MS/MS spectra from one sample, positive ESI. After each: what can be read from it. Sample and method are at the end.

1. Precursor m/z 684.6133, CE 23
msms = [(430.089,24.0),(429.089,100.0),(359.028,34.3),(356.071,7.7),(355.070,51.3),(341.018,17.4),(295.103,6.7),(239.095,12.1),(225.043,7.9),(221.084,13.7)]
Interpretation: Likely siloxane background ion. Eluted at 531 s.

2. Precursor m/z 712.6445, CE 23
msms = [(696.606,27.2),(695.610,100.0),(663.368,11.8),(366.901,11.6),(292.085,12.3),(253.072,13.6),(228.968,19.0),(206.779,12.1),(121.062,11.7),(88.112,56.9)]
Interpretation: Ion formula probably C43H86NO6+. A better scan would help confirm this. Eluted at 532 s.

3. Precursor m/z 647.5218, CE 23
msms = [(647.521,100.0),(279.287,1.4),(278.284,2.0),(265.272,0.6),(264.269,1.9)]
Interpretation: Ion formula C38H72NaO6+; adduct and structure open. Another ion of the same compound would help confirm this. Eluted at 530 s.

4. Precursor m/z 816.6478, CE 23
msms = [(185.077,10.4),(184.073,100.0,"C5H15NO4P+")]
Interpretation: Ion C46H91NO8P+, likely [M+H]+ of C46H90NO8P; structure open. Likely class: Glycerophospholipids. A better scan would help confirm this. The spectrum may be mixed. Eluted at 529 s.

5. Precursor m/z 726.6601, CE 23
msms = [(364.261,15.2,"C22H36O4+•"),(363.289,51.3,"C23H39O3+"),(362.279,11.5),(349.273,5.4,"C22H37O3+"),(337.276,6.5),(298.785,5.9),(228.963,6.6),(157.842,5.7),(102.128,100.0),(85.101,5.5,"C6H13+")]
Interpretation: Ion formula probably C44H88NO6+. Eluted at 529 s.

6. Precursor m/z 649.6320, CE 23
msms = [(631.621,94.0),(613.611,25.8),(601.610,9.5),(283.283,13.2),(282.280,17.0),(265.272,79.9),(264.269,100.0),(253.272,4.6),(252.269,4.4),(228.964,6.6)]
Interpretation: Ion formula C42H82NO3+; adduct and structure open. What was isolated is the M+1 isotope of that ion. Eluted at 533 s.

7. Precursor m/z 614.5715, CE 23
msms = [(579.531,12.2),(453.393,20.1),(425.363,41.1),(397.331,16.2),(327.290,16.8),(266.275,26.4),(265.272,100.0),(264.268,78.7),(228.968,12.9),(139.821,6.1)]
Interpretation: Ion formula probably C37H76NO5+. Much of the strong signal is not assigned to this ion. Eluted at 533 s.

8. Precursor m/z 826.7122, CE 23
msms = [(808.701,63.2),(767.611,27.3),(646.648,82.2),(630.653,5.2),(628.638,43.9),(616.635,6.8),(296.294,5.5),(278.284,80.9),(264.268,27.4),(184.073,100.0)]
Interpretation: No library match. No formula scored well. Losses from the precursor: H2O to 808.701, C6H12O6 to 646.648. Eluted at 530 s.

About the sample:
Species: Homo sapiens
Instrument: Thermo Orbitrap Exploris 240
Strain: HFF-hTERT fibroblasts
Time: 72 hours post infection
Material: cultured fibroblast cells
Treatment: HCMV infection (TB40/E-GFP)
Run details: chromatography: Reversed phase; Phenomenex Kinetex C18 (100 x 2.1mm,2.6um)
Study: Measuring PC synthesis via Land Cycle in HCMV infected fibroblasts using labeled LPC(17:0).
